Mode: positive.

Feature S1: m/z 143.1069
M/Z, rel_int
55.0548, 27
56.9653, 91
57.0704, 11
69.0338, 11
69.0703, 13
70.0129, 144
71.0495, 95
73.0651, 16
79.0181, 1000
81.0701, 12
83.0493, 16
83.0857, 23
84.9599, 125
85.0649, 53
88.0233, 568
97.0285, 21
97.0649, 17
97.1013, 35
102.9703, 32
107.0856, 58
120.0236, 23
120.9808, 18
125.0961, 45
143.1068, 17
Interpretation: Fragments: 107.0856 C8H11+, 71.0495 C4H7O+. C8H15O2+; most likely C8H14O2 as [M+H]+. No structure assigned. Some main peaks are unassigned, so the spectrum may be mixed. Observed at 177 s.

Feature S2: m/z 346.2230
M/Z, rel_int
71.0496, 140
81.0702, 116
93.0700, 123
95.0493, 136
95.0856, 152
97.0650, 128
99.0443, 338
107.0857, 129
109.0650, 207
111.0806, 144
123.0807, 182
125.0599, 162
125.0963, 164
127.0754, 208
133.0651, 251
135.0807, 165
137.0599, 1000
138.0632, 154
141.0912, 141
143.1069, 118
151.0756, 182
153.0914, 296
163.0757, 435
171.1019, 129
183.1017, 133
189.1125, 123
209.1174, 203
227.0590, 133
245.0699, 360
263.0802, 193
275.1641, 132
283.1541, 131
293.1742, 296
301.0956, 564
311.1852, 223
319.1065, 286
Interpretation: Mass differences fit H2O + NH3 to 311.1852. C17H32NO6+; most likely C17H28O6 as [M+NH4]+. No structure assigned. Observed at 157 s.

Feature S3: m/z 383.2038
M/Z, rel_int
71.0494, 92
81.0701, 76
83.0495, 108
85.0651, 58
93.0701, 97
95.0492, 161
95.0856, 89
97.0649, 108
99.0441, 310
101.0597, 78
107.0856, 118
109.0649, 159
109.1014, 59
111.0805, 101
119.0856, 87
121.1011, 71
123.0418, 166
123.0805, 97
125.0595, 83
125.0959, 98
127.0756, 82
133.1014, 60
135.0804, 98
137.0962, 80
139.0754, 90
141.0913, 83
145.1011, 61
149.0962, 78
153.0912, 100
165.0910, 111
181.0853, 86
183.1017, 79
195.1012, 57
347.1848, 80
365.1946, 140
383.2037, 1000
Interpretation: Mass differences fit H2O to 365.1946, 2 H2O to 347.1848. Fragments with one fitting formula: 119.0856 C9H11+, 107.0856 C8H11+, 95.0856 C7H11+, 93.0701 C7H9+, 81.0701 C6H9+. Candidate ion formulas, none certain: C18H32NaO7+ (100% of fragment height). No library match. Observed at 170 s.

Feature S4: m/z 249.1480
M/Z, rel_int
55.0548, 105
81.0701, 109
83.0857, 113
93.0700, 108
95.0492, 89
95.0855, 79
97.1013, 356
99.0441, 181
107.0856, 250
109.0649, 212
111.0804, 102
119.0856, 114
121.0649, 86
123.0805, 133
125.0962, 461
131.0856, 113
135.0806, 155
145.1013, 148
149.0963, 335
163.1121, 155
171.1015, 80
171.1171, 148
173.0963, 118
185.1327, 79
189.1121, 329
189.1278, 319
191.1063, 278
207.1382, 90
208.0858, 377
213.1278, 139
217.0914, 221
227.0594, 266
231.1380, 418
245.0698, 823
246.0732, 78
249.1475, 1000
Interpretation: Mass differences fit H2O to 231.1380, 2 H2O to 213.1278, C2H2O to 207.1382, C2H4O2 to 189.1278. The ion is C15H21O3+. Observed at 165 s.

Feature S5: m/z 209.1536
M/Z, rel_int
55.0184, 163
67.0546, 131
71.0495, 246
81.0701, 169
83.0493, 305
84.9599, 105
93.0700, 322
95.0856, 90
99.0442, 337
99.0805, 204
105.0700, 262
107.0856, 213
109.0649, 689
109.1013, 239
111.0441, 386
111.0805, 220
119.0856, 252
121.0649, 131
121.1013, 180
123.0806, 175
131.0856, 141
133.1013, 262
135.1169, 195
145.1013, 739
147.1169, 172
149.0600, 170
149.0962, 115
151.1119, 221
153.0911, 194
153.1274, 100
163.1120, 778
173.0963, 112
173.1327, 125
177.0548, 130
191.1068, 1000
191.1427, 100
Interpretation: Mass differences fit H2O to 191.1427, 2 H2O to 173.1327, C2H6O to 163.1120, C4H8 to 153.0911. Fragment formulas: 163.1120 C11H15O+, 145.1013 C11H13+. C13H21O2+; most likely C13H20O2 as [M+H]+. No structure assigned. Observed at 181 s.

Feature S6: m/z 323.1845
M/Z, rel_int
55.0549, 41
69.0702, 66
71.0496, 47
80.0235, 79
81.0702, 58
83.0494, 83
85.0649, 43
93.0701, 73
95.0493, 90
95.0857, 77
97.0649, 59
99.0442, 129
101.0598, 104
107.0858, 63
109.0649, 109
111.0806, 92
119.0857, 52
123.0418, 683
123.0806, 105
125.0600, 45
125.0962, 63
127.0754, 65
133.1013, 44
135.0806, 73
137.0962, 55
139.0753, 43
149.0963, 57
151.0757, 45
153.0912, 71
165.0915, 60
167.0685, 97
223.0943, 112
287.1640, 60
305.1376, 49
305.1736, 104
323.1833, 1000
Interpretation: Mass differences fit H2O to 305.1736. Tentative composition C18H27O5+. Another ion of the same compound would help confirm this. Observed at 160 s.

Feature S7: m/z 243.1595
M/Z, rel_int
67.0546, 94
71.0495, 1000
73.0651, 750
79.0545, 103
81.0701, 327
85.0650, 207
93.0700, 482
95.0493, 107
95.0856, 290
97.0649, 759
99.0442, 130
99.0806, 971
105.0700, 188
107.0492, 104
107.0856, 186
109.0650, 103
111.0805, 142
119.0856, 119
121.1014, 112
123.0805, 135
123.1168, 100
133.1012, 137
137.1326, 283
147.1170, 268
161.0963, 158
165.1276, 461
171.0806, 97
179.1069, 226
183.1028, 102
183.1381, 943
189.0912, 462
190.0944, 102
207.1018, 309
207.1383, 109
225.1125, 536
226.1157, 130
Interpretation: Mass differences fit 2 H2O to 207.1383, C2H4O2 to 183.1381. Main product ions: 99.0806 C6H11O+, 71.0495 C4H7O+. C13H23O4+; most likely C13H22O4 as [M+H]+. No structure assigned. Observed at 164 s.

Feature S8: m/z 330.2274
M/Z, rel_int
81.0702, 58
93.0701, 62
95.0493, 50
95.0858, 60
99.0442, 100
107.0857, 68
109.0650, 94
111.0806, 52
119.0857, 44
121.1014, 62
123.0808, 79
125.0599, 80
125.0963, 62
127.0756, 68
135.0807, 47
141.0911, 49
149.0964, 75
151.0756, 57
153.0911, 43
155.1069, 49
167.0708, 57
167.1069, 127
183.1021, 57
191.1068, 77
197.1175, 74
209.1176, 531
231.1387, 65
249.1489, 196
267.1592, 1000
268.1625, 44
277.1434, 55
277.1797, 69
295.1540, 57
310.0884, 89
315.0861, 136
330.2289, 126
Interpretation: Fragments: 267.1592 C15H23O4+, 249.1489 C15H21O3+. C17H32NO5+; most likely C17H28O5 as [M+NH4]+. No structure assigned. Observed at 162 s.
Ranked candidates for C17H28O5 [M+NH4]+: Arteether, CCOC1OC2OC3(C)CCC4C(C)CCC(C1C)C24OO3, p=0.22 | other, p=0.78

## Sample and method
Organism or sample type: Homo sapiens
Acquired on: Q Exactive
Preparation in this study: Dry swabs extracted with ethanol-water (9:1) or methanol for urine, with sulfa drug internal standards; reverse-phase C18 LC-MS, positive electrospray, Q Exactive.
Material: arm skin
Method: C18 positive ESI, Q Exactive
Extract: ethanol-water (9:1)
Clinical group: healthy
Study: Amerindians UrbanizationGradient
